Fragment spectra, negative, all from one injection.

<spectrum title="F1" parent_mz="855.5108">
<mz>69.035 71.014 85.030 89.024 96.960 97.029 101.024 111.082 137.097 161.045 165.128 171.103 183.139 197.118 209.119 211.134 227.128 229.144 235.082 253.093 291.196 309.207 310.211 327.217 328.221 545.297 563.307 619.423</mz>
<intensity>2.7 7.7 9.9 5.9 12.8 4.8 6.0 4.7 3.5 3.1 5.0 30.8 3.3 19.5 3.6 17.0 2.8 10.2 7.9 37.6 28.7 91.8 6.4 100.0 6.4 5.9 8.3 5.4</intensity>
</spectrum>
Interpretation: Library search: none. No formula scored well. Fragments with one fitting formula: 101.024 C4H5O3-, 89.024 C3H5O3-, 85.030 C4H5O2-, 71.014 C3H3O2-. Energy setting: 27.5.

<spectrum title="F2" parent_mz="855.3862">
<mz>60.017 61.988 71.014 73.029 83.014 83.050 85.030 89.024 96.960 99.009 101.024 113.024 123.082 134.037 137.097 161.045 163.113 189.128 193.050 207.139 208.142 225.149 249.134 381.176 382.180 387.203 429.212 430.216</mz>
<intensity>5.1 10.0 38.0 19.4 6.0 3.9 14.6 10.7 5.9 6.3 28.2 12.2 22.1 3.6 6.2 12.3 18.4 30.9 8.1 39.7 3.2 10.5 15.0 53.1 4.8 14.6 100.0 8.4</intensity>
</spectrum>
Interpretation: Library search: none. No formula scored well. Fragments with one fitting formula: 123.082 C8H11O-, 113.024 C5H5O3-, 101.024 C4H5O3-, 99.009 C4H3O3-, 89.024 C3H5O3-, 85.030 C4H5O2-, 83.014 C4H3O2-, 73.029 C3H5O2-, 71.014 C3H3O2-. Energy setting: 27.5.

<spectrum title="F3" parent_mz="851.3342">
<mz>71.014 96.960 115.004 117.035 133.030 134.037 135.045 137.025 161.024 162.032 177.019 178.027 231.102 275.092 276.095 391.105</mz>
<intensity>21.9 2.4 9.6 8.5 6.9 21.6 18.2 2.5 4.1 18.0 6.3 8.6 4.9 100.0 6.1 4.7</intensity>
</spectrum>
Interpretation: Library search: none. No formula scored well. Fragments with one fitting formula: 117.035 C8H5O-, 115.004 C4H3O4-, 71.014 C3H3O2-. Energy setting: 27.5.

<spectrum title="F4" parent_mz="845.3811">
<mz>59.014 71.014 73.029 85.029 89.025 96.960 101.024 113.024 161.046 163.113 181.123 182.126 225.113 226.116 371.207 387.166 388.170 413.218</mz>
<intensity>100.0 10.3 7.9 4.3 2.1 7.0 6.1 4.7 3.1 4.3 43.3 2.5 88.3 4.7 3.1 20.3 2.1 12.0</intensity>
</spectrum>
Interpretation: Tentative composition C40H61O19-. Energy setting: 27.5.
Assigned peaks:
  59.014 C2H3O2-
  71.014 C3H3O2-
  73.029 C3H5O2-
  85.029 C4H5O2-
  101.024 C4H5O3-
  113.024 C5H5O3-
  163.113 C11H15O-
  181.123 C11H17O2-
  225.113 C12H17O4-
  387.166 C18H27O9-
  413.218 C21H33O8-

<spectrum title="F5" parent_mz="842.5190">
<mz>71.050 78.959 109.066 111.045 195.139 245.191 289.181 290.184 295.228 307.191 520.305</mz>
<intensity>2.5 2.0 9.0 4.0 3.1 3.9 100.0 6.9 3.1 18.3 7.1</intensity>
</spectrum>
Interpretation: Tentative composition C44H77NO12P-. Energy setting: 27.5.
Assigned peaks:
  109.066 C7H9O-
  111.045 C6H7O2-
  289.181 C18H25O3-
  307.191 C18H27O4-
  520.305 C25H47NO8P-

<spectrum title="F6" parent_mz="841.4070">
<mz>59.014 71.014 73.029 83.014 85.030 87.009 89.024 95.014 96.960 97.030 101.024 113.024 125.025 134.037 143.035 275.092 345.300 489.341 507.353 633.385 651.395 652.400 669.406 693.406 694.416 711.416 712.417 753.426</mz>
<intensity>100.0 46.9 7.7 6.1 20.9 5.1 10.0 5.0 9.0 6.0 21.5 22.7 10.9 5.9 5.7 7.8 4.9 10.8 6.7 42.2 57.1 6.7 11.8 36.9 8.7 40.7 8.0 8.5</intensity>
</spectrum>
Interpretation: Tentative composition C38H65O20-. Energy setting: 27.5.
Assigned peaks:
  59.014 C2H3O2-
  71.014 C3H3O2-
  73.029 C3H5O2-
  83.014 C4H3O2-
  85.030 C4H5O2-
  87.009 C3H3O3-
  89.024 C3H5O3-
  95.014 C5H3O2-
  97.030 C5H5O2-
  101.024 C4H5O3-
  113.024 C5H5O3-
  125.025 C6H5O3-
  143.035 C6H7O4-

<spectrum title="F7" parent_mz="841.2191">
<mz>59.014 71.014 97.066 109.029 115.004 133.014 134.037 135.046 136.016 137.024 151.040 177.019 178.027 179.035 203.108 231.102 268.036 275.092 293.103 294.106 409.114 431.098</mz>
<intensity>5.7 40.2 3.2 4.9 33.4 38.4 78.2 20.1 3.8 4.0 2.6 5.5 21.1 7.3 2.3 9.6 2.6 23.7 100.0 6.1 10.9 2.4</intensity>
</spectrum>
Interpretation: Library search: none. No formula scored well. Fragments with one fitting formula: 115.004 C4H3O4-, 71.014 C3H3O2-, 59.014 C2H3O2-. Energy setting: 27.5.

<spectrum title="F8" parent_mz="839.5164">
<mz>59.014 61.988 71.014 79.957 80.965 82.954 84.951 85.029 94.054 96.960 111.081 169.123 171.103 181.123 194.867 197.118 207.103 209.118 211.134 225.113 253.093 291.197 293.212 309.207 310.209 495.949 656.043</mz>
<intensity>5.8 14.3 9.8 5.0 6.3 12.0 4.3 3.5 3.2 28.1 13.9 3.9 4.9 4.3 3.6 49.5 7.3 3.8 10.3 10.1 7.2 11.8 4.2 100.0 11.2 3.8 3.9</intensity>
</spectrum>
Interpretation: Tentative composition C45H75O14-. Energy setting: 27.5.

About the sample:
Species named by the depositors: Boehmeria nivea
Mass spectrometer: Q Exactive
Data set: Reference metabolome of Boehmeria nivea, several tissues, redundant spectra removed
